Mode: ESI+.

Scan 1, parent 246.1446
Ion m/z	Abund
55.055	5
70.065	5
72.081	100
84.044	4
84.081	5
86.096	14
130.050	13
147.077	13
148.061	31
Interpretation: Tentatively H-Val-Gln-OH, CC(C)C(N)C(=O)NC(CCC(N)=O)C(=O)O or a related isomer (C10H19N3O4, [M+H]+). Elutes at 0.3 min.
Ranked candidates for C10H19N3O4 [M+H]+: 59% H-Val-Gln-OH, CC(C)C(N)C(=O)NC(CCC(N)=O)C(=O)O | 41% other
Peaks: 55.055 C4H7+ | 70.065 C4H8N+ | 72.081 C4H10N+ | 84.044 C4H6NO+ | 84.081 C5H10N+ | 86.096 C5H12N+ | 130.050 C5H8NO3+ | 147.077 C5H11N2O3+ loss of C5H9NO | 148.061 C5H10NO4+ loss of C5H10N2

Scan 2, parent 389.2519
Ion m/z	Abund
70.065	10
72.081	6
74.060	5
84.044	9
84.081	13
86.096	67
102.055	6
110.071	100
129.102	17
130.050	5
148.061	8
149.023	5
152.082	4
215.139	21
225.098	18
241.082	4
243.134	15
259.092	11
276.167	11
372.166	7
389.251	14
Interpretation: Low-mass fragments fit 130.050 C5H8NO3+, 129.102 C6H13N2O+, 110.071 C5H8N3+, 102.055 C4H8NO2+, 86.096 C5H12N+, 84.081 C5H10N+, 84.044 C4H6NO+, 72.081 C4H10N+, 70.065 C4H8N+. Commonly read as 110.071 (histidine immonium), 86.096 (leucine or isoleucine immonium), though other structures fit. Elutes at 0.5 min.

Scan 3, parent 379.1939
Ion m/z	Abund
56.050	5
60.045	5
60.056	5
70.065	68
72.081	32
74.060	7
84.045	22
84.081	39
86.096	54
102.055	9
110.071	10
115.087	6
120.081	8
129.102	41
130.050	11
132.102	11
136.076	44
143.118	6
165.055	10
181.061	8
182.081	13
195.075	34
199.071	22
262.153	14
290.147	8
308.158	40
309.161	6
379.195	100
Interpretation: Low-mass fragments fit 143.118 C7H15N2O+, 136.076 C8H10NO+, 132.102 C6H14NO2+, 130.050 C5H8NO3+, 129.102 C6H13N2O+, 120.081 C8H10N+, 115.087 C5H11N2O+, 110.071 C5H8N3+, 102.055 C4H8NO2+, 86.096 C5H12N+, 84.081 C5H10N+, 84.045 C4H6NO+, 74.060 C3H8NO+, 72.081 C4H10N+, 70.065 C4H8N+, 60.045 C2H6NO+, 56.050 C3H6N+. Commonly read as 136.076 (tyrosine immonium), 86.096 (leucine or isoleucine immonium), 84.081 (lysine or pipecolate immonium), though other structures fit. Elutes at 0.9 min.

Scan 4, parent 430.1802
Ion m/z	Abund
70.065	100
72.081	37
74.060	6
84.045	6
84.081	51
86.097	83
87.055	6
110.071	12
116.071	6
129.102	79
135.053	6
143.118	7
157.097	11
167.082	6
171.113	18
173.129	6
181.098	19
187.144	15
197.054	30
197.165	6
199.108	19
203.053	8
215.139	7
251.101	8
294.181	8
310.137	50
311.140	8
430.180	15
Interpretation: Formula candidates: C22H28N3O4S+ (91% of fragment height). Top candidate: [M+H]+ of C22H27N3O4S. Under C22H28N3O4S+: fragment formulas: 310.137 C18H20N3S+, 294.181 C15H24N3O3+, 215.139 C10H19N2O3+, 203.053 C12H11OS+, 199.108 C9H15N2O3+, 197.165 C11H21N2O+, 187.144 C9H19N2O2+, 181.098 C9H13N2O2+, 173.129 C8H17N2O2+, 171.113 C8H15N2O2+, 167.082 C8H11N2O2+, 157.097 C7H13N2O2+, 143.118 C7H15N2O+, 129.102 C6H13N2O+, 116.071 C5H10NO2+, 110.071 C5H8N3+, 87.055 C3H7N2O+, 86.097 C5H12N+, 84.081 C5H10N+, 84.045 C4H6NO+, 74.060 C3H8NO+, 72.081 C4H10N+, 70.065 C4H8N+. Elutes at 0.9 min.

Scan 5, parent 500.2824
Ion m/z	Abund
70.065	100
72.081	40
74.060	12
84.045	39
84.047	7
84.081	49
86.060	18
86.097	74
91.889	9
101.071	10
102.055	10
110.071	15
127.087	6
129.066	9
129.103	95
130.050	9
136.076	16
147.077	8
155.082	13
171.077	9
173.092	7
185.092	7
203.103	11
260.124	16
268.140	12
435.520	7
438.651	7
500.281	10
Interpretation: Low-mass fragments fit 173.092 C7H13N2O3+, 155.082 C7H11N2O2+, 147.077 C5H11N2O3+, 136.076 C8H10NO+, 130.050 C5H8NO3+, 129.103 C6H13N2O+, 129.066 C5H9N2O2+, 127.087 C6H11N2O+, 110.071 C5H8N3+, 102.055 C4H8NO2+, 101.071 C4H9N2O+, 86.097 C5H12N+, 86.060 C4H8NO+, 84.081 C5H10N+, 84.045 C4H6NO+, 74.060 C3H8NO+, 72.081 C4H10N+, 70.065 C4H8N+. Commonly read as 136.076 (tyrosine immonium), 86.097 (leucine or isoleucine immonium), 84.081 (lysine or pipecolate immonium), though other structures fit. Elutes at 1.8 min.

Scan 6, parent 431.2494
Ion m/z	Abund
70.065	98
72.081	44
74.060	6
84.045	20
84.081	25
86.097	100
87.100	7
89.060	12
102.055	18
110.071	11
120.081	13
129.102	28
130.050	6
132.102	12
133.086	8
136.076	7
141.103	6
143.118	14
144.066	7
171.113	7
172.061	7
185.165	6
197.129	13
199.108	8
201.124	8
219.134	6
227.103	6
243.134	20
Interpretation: Tentatively CCC(C)C(N)C(=O)NC(C)C(=O)NC(C(=O)NC(CCC(=O)O)C(=O)O)C(C)C or a related isomer (C19H34N4O7, [M+H]+). Elutes at 2.5 min.
Peaks: 70.065 C4H8N+ | 72.081 C4H10N+ | 74.060 C3H8NO+ | 84.045 C4H6NO+ | 84.081 C5H10N+ | 86.097 C5H12N+ | 89.060 C4H9O2+ | 102.055 C4H8NO2+ | 110.071 C5H8N3+ | 120.081 C8H10N+ | 129.102 C6H13N2O+ | 130.050 C5H8NO3+ | 132.102 C6H14NO2+ | 133.086 C6H13O3+ | 136.076 C8H10NO+ | 141.103 C7H13N2O+ | 143.118 C7H15N2O+ | 144.066 C6H10NO3+ | 171.113 C8H15N2O2+ | 172.061 C7H10NO4+ | 185.165 C10H21N2O+ | 197.129 C10H17N2O2+ | 199.108 C9H15N2O3+ | 201.124 C9H17N2O3+ | 219.134 C9H19N2O4+ | 227.103 C10H15N2O4+ | 243.134 C11H19N2O4+

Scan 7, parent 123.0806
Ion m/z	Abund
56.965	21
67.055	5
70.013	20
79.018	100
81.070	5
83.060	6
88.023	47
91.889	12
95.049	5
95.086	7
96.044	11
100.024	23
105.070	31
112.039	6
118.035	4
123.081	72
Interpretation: Ion C8H11O+, likely [M+H]+ of C8H10O; structure open. Elutes at 2.8 min.

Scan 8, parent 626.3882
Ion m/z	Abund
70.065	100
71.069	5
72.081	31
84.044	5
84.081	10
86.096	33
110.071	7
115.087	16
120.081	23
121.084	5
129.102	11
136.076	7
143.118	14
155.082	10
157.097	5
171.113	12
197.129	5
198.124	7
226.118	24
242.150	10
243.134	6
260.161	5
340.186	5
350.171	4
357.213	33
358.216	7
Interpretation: Ion formula probably C29H52N7O8+. Elutes at 2.8 min.
Peaks: 70.065 C4H8N+ | 72.081 C4H10N+ | 84.044 C4H6NO+ | 84.081 C5H10N+ | 86.096 C5H12N+ | 110.071 C5H8N3+ | 115.087 C5H11N2O+ | 120.081 C8H10N+ | 129.102 C6H13N2O+ | 136.076 C8H10NO+ | 143.118 C7H15N2O+ | 155.082 C7H11N2O2+ | 157.097 C7H13N2O2+ | 171.113 C8H15N2O2+ | 197.129 C10H17N2O2+ | 198.124 C9H16N3O2+ | 226.118 C10H16N3O3+ | 242.150 C11H20N3O3+ | 243.134 C11H19N2O4+ | 340.186 C16H26N3O5+ | 350.171 C17H24N3O5+ | 357.213 C16H29N4O5+

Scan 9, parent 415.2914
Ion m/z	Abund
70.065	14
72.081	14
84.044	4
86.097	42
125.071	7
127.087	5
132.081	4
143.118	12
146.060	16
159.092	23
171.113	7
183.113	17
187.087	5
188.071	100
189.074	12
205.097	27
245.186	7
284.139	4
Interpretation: Ion C20H39N4O5+, likely [M+H]+ of C20H38N4O5; structure open. This scan alone may not settle the call. Elutes at 3.0 min.
Peaks: 70.065 C4H8N+ | 72.081 C4H10N+ | 84.044 C4H6NO+ | 86.097 C5H12N+ | 125.071 C6H9N2O+ | 127.087 C6H11N2O+ | 132.081 C9H10N+ | 143.118 C7H15N2O+ | 146.060 C9H8NO+ | 159.092 C10H11N2+ | 171.113 C8H15N2O2+ | 183.113 C9H15N2O2+ | 187.087 C11H11N2O+ | 188.071 C11H10NO2+ | 205.097 C11H13N2O2+ | 245.186 C12H25N2O3+

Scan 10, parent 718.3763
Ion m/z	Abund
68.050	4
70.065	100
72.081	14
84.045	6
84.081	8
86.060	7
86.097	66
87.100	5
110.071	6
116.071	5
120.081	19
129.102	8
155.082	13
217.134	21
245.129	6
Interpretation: Low-mass fragments fit 155.082 C7H11N2O2+, 129.102 C6H13N2O+, 120.081 C8H10N+, 116.071 C5H10NO2+, 110.071 C5H8N3+, 86.097 C5H12N+, 86.060 C4H8NO+, 84.081 C5H10N+, 84.045 C4H6NO+, 72.081 C4H10N+, 70.065 C4H8N+. Commonly read as 120.081 (phenylalanine immonium), 86.097 (leucine or isoleucine immonium), 70.065 (proline immonium), though other structures fit. Elutes at 3.0 min.

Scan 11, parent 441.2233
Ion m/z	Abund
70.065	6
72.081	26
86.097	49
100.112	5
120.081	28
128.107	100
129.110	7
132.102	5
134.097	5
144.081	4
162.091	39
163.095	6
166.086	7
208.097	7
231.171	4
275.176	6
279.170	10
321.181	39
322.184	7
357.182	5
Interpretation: Ion C21H33N2O8+, likely [M+H]+ of C21H32N2O8; structure open. Elutes at 3.0 min.
Ranked candidates for C21H32N2O8 [M+H]+: 11% CC(C)CC(NC1OC(CO)C(O)C(O)C1O)C(=O)NC(Cc1ccccc1)C(=O)O (in silico) | 89% other
Peaks: 70.065 C4H8N+ | 72.081 C4H10N+ | 86.097 C5H12N+ | 100.112 C6H14N+ | 120.081 C8H10N+ | 128.107 C7H14NO+ | 132.102 C6H14NO2+ | 134.097 C9H12N+ | 144.081 C10H10N+ | 162.091 C10H12NO+ | 166.086 C9H12NO2+ | 208.097 C11H14NO3+ | 231.171 C11H23N2O3+ | 275.176 C16H23N2O2+ | 279.170 C15H23N2O3+ | 321.181 C17H25N2O4+ | 357.182 C20H25N2O4+ loss of CH8O4

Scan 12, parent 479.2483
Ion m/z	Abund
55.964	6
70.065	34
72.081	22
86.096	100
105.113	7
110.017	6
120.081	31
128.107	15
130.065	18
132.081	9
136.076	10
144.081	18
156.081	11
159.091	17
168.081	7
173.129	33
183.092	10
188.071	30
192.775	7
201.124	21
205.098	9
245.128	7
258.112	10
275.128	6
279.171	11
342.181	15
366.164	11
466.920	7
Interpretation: Ion C21H36N4NaO7+, likely [M+Na]+ of C21H36N4O7; structure open. This ion alone may not settle the call. Elutes at 3.1 min.
Peaks: 70.065 C4H8N+ | 72.081 C4H10N+ | 86.096 C5H12N+ | 120.081 C8H10N+ | 128.107 C7H14NO+ | 130.065 C9H8N+ | 132.081 C9H10N+ | 136.076 C8H10NO+ | 144.081 C10H10N+ | 156.081 C11H10N+ | 159.091 C10H11N2+ | 168.081 C12H10N+ | 173.129 C8H17N2O2+ | 183.092 C12H11N2+ | 188.071 C11H10NO2+ | 201.124 C9H17N2O3+ | 205.098 C11H13N2O2+ | 245.128 C14H17N2O2+ | 258.112 C15H16NO3+ | 275.128 C16H19O4+ | 279.171 C15H23N2O3+ | 342.181 C19H24N3O3+ | 366.164 C15H25N3NaO6+

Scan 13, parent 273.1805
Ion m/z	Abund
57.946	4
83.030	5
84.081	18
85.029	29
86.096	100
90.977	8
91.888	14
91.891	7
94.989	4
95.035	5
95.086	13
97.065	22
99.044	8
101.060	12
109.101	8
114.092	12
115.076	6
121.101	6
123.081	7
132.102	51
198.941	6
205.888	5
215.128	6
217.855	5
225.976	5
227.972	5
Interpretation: Ion formula probably C13H25N2O4+. Class: Carboxylic acids and derivatives. Elutes at 3.1 min.
Peaks: 84.081 C5H10N+ | 85.029 C4H5O2+ | 86.096 C5H12N+ | 95.086 C7H11+ | 97.065 C6H9O+ | 99.044 C5H7O2+ | 101.060 C5H9O2+ | 109.101 C8H13+ | 114.092 C6H12NO+ | 115.076 C6H11O2+ | 121.101 C9H13+ | 123.081 C8H11O+ | 132.102 C6H14NO2+ | 215.128 C11H19O4+ loss of C2H6N2

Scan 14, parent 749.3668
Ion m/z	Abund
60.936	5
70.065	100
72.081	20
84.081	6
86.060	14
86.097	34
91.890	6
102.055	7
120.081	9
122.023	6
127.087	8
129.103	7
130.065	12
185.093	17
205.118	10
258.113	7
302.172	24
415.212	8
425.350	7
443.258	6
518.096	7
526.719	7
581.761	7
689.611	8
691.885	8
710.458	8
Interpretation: Ion formula probably C42H49N6O7+. This scan alone may not settle the call. Elutes at 3.2 min.
Peaks: 70.065 C4H8N+ | 72.081 C4H10N+ | 84.081 C5H10N+ | 86.060 C4H8NO+ | 86.097 C5H12N+ | 102.055 C4H8NO2+ | 120.081 C8H10N+ | 127.087 C6H11N2O+ | 129.103 C6H13N2O+ | 130.065 C9H8N+ | 185.093 C8H13N2O3+ | 205.118 C8H17N2O4+ | 258.113 C15H16NO3+ | 302.172 C13H24N3O5+

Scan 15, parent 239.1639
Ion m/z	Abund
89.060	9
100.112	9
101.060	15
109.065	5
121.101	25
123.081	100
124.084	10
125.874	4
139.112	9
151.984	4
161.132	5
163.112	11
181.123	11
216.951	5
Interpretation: Ion C14H23O3+, likely [M+H]+ of C14H22O3; structure open. Elutes at 3.6 min.
Peaks: 101.060 C5H9O2+ | 109.065 C7H9O+ | 121.101 C9H13+ | 123.081 C8H11O+ | 139.112 C9H15O+ | 161.132 C12H17+ loss of C2H6O3 | 163.112 C11H15O+ loss of C3H8O2 | 181.123 C11H17O2+ loss of C3H6O

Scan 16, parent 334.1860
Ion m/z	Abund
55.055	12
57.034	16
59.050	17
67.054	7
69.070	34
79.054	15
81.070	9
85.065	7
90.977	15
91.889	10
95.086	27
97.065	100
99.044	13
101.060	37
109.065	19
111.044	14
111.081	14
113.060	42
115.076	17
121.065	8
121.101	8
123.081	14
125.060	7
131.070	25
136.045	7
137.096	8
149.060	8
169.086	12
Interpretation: Ion C15H28NO7+, likely [M+NH4]+ of C15H24O7; structure open. Elutes at 3.7 min.
Ranked candidates for C15H24O7 [M+NH4]+: 11% CC1(C)OCC(C2OC(C)(C)OC2C2OC(C)(C)OC2=O)O1 | 89% other
Peaks: 55.055 C4H7+ | 57.034 C3H5O+ | 59.050 C3H7O+ | 67.054 C5H7+ | 69.070 C5H9+ | 79.054 C6H7+ | 81.070 C6H9+ | 85.065 C5H9O+ | 95.086 C7H11+ | 97.065 C6H9O+ | 99.044 C5H7O2+ | 101.060 C5H9O2+ | 109.065 C7H9O+ | 111.044 C6H7O2+ | 111.081 C7H11O+ | 113.060 C6H9O2+ | 115.076 C6H11O2+ | 121.065 C8H9O+ | 121.101 C9H13+ | 123.081 C8H11O+ | 125.060 C7H9O2+ | 131.070 C6H11O3+ | 137.096 C9H13O+ | 149.060 C9H9O2+ | 169.086 C9H13O3+

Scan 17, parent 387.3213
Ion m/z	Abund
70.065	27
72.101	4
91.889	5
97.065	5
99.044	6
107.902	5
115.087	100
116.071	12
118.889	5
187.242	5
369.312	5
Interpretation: Tentatively 3-hydroxyhexadecanoyl ornithine, CCCCCCCCCCCCCC(O)CC(=O)NC(CCCN)C(=O)O or a related isomer (C21H42N2O4, [M+H]+). Elutes at 4.5 min.
Ranked candidates for C21H42N2O4 [M+H]+: 55% 3-hydroxyhexadecanoyl ornithine, CCCCCCCCCCCCCC(O)CC(=O)NC(CCCN)C(=O)O | 45% other
Peaks: 70.065 C4H8N+ | 97.065 C6H9O+ | 99.044 C5H7O2+ | 115.087 C5H11N2O+ | 116.071 C5H10NO2+ | 369.312 C21H41N2O3+ loss of H2O

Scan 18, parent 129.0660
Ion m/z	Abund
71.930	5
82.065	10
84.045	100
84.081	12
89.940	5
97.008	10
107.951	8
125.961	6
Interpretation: Composition C5H9N2O2+; not identified further. Elutes at 8.9 min.
Ranked candidates: 30% Glutamine, NC(=O)CCC(N)C(=O)O as [M+H-H2O]+ | 3% Pyroglutamic acid amide, NC(=O)C1CCC(=O)N1 as [M+H]+ | 67% other
Peaks: 84.045 C4H6NO+ loss of CH3NO

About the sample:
Sample origin: Neisseria mucosa
Instrument: Q Exactive
Preparation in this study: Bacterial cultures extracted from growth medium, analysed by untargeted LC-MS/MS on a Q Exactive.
Time: 72 h
Material: bacterial culture
Treatment: bile acids added
Strain: G000186165 | Neisseria mucosa C102
Data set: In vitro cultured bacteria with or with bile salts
